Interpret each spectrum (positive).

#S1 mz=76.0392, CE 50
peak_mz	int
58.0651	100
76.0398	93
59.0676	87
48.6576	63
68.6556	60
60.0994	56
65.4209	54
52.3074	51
Best ion formula, uncertain: C2H6NO2+. Some main peaks are unassigned, so the spectrum may be mixed. It comes off at 17.2 min.

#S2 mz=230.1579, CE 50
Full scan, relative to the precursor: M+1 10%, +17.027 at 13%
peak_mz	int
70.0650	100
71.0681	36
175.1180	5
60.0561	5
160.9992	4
The ion is C11H21N2O3+. The selected precursor is its M+1 isotope peak. It comes off at 17.2 min.

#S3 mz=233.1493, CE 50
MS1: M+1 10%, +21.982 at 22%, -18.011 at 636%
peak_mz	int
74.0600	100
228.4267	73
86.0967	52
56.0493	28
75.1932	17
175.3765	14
Ion C10H21N2O4+, likely [M+H]+ of C10H20N2O4; structure open. It comes off at 17.2 min.
Peaks: m/z 86.0967 C5H12N+; m/z 74.0600 C3H8NO+; m/z 56.0493 C3H6N+
Possible structures for C10H20N2O4 [M+H]+ (probability): 0.11 Threonylleucine, CC(C)CC(NC(=O)C(N)C(C)O)C(=O)O; 0.05 Thr-Ile, CCC(C)C(NC(=O)C(N)C(C)O)C(=O)O; 0.84 other

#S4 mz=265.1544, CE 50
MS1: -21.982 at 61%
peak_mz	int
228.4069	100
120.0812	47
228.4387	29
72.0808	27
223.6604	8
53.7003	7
Likely Phenylalanylvaline, CC(C)C(NC(=O)C(N)Cc1ccccc1)C(=O)O or a close isomer (C14H20N2O3, [M+H]+). Some main peaks are unassigned, so the spectrum may be mixed. It comes off at 17.2 min.

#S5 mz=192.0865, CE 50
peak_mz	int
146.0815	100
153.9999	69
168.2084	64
Ion C7H14NO5+, likely [M+H]+ of C7H13NO5; structure open. Some main peaks are unassigned, so the spectrum may be mixed. It comes off at 17.2 min.

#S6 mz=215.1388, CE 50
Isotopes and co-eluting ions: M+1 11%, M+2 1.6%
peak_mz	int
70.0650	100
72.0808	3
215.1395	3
Likely H-Pro-Val-OH, CC(C)C(NC(=O)C1CCCN1)C(=O)O or a close isomer (C10H18N2O3, [M+H]+). It comes off at 17.2 min.
Peaks: m/z 215.1395 C10H19N2O3+ precursor; m/z 70.0650 C4H8N+
Possible structures for C10H18N2O3 [M+H]+ (probability): 0.78 H-Pro-Val-OH, CC(C)C(NC(=O)C1CCCN1)C(=O)O; 0.22 other

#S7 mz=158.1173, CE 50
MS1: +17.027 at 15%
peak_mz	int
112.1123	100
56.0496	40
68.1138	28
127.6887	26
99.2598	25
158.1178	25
The ion is C8H16NO2+. A better scan would help confirm this. It comes off at 17.2 min.
Peaks: m/z 158.1178 C8H16NO2+ precursor; m/z 112.1123 C7H14N+ loss of CH2O2; m/z 56.0496 C3H6N+

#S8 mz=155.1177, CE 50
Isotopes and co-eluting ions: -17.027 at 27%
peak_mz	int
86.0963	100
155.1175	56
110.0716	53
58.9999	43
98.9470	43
Ion C8H15N2O+, likely [M+H]+ of C8H14N2O; structure open. It comes off at 17.3 min.
Peaks: m/z 155.1175 C8H15N2O+ precursor; m/z 86.0963 C5H12N+ loss of C3H3NO

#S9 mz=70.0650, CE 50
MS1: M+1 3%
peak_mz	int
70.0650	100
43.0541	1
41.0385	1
The ion is C4H8N+. It comes off at 17.3 min.
Peaks: m/z 70.0650 C4H8N+ precursor; m/z 43.0541 C3H7+ loss of HCN; m/z 41.0385 C3H5+ loss of CH3N

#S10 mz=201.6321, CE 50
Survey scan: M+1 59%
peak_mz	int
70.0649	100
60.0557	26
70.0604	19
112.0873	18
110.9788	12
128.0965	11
No annotation. It comes off at 17.3 min.

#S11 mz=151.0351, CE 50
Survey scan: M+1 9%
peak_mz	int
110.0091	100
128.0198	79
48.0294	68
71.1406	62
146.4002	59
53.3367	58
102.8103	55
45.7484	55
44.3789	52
Probably not a sample metabolite as such: magnesium adduct ion, MgC5H7N2O2+. A better scan would help confirm this. It comes off at 17.3 min.

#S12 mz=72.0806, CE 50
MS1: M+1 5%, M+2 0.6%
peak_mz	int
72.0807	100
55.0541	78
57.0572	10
The ion is C4H10N+. It comes off at 17.3 min.
Peaks: m/z 72.0807 C4H10N+ precursor; m/z 55.0541 C4H7+ loss of NH3

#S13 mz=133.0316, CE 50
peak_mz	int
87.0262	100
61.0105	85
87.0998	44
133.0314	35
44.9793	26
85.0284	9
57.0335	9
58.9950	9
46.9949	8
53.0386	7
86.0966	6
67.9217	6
Ion C5H9O2S+, likely [M+H]+ of C5H8O2S; structure open. The spectrum may be mixed. It comes off at 17.3 min.
Peaks: m/z 133.0314 C5H9O2S+ precursor; m/z 87.0262 C4H7S+ loss of CH2O2; m/z 85.0284 C4H5O2+ loss of CH4S; m/z 61.0105 C2H5S+ loss of C3H4O2; m/z 58.9950 C2H3S+ loss of C3H6O2; m/z 57.0335 C3H5O+ loss of C2H4OS; m/z 53.0386 C4H5+ loss of CH4O2S; m/z 46.9949 CH3S+ loss of C4H6O2; m/z 44.9793 CHS+ loss of C4H8O2
Possible structures for C5H8O2S [M+H]+ (probability): 0.19 3-methylsulfanyloxolan-2-one, CSC1CCOC1=O; 0.81 other

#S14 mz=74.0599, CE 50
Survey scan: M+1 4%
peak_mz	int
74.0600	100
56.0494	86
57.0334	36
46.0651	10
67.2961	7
The ion is C3H8NO+. May be an in-source fragment. It comes off at 17.3 min.
Peaks: m/z 74.0600 C3H8NO+ precursor; m/z 57.0334 C3H5O+ loss of NH3; m/z 56.0494 C3H6N+ loss of H2O; m/z 46.0651 C2H8N+ loss of CO

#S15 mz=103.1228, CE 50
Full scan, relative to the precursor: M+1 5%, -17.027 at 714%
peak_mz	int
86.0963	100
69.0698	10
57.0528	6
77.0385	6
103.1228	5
[M+H]+ of C5H14N2, probably Cadaverine, NCCCCCN. Likely class: Organonitrogen compounds. It comes off at 17.3 min.
Peaks: m/z 103.1228 C5H15N2+ precursor; m/z 86.0963 C5H12N+ loss of NH3
Possible structures for C5H14N2 [M+H]+ (probability): 0.86 Cadaverine, NCCCCCN; 0.14 other

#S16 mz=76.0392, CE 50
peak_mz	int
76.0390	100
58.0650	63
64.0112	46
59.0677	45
Best ion formula, uncertain: C2H6NO2+. It comes off at 17.3 min.

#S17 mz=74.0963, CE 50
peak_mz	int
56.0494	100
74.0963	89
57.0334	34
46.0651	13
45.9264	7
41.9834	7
Best ion formula, uncertain: C4H12N+. The spectrum may be mixed. It comes off at 17.3 min.

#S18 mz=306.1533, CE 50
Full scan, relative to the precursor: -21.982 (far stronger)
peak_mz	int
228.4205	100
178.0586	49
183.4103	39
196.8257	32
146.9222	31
The ion is C12H21N5NaO3+. This ion alone may not settle the call. Some main peaks are unassigned, so the spectrum may be mixed. It comes off at 17.3 min.

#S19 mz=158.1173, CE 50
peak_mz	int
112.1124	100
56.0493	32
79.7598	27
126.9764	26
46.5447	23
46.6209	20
Ion C8H16NO2+, likely [M+H]+ of C8H15NO2; structure open. The spectrum may be mixed. It comes off at 17.3 min.
Peaks: m/z 112.1124 C7H14N+ loss of CH2O2; m/z 56.0493 C3H6N+

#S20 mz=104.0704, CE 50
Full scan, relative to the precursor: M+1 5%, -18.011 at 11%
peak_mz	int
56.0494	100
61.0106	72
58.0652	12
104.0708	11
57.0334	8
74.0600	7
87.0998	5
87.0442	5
Ion C4H10NO2+, likely [M+H]+ of C4H9NO2; structure open. It comes off at 17.4 min.
Peaks: m/z 104.0708 C4H10NO2+ precursor; m/z 87.0442 C4H7O2+ loss of NH3; m/z 74.0600 C3H8NO+ loss of CH2O; m/z 58.0652 C3H8N+ loss of CH2O2; m/z 57.0334 C3H5O+ loss of CH5NO; m/z 56.0494 C3H6N+ loss of CH4O2
Possible structures for C4H9NO2 [M+H]+ (probability): 0.11 (3-aminooxetan-3-yl)methanol, NC1(CO)COC1; 0.89 other

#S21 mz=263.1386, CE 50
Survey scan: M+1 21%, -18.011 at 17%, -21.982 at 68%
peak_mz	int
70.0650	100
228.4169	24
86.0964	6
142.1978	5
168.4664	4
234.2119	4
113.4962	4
Best ion formula, uncertain: C14H19N2O3+. It comes off at 17.4 min.
Peaks: m/z 86.0964 C5H12N+; m/z 70.0650 C4H8N+
Possible structures for C14H18N2O3 [M+H]+ (probability): 0.28 Prolylyphenylalanine, O=C(O)C(Cc1ccccc1)NC(=O)C1CCCN1; 0.72 other

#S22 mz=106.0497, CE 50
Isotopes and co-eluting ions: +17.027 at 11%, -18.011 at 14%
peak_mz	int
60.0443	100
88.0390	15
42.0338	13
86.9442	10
[M+H]+ of C3H7NO3, probably SERINE, NC(CO)C(=O)O. It comes off at 17.4 min.
Peaks: m/z 88.0390 C3H6NO2+ loss of H2O; m/z 60.0443 C2H6NO+ loss of CH2O2; m/z 42.0338 C2H4N+ loss of CH2O2 + H2O
Possible structures for C3H7NO3 [M+H]+ (probability): 0.72 SERINE, NC(CO)C(=O)O; 0.28 other

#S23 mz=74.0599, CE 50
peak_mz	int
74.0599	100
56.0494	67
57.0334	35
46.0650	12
The ion is C3H8NO+. May be an in-source fragment. It comes off at 17.4 min.
Peaks: m/z 74.0599 C3H8NO+ precursor; m/z 57.0334 C3H5O+ loss of NH3; m/z 56.0494 C3H6N+ loss of H2O; m/z 46.0650 C2H8N+ loss of CO

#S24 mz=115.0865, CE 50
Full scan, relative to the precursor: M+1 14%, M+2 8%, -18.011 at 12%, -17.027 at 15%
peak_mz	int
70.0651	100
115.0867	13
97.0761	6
The ion is C5H11N2O+. It comes off at 17.4 min.
Peaks: m/z 115.0867 C5H11N2O+ precursor; m/z 97.0761 C5H9N2+ loss of H2O; m/z 70.0651 C4H8N+ loss of CH3NO
Possible structures (probability): 0.27 3-aminopiperidin-2-one, NC1CCCNC1=O as [M+H]+; 0.27 Ornithine, NCCCC(N)C(=O)O as [M+H-H2O]+; 0.07 prolinamide, NC(=O)C1CCCN1 as [M+H]+; 0.39 other

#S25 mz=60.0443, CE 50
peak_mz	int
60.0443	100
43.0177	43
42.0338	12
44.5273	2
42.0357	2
The ion is C2H6NO+. Likely class: Carboximidic acids and derivatives. May be an in-source fragment. It comes off at 17.4 min.
Peaks: m/z 60.0443 C2H6NO+ precursor; m/z 43.0177 C2H3O+ loss of NH3; m/z 42.0338 C2H4N+ loss of H2O

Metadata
Organism or sample type: Escherichia coli
MS platform: Thermo Orbitrap Exploris 240
Run details: time: 2 h; material: culture supernatant; strain: clinical isolate; treatment: untreated growth control; sample source: E coli bacteria medium supernatant; timepoint: 2h
Data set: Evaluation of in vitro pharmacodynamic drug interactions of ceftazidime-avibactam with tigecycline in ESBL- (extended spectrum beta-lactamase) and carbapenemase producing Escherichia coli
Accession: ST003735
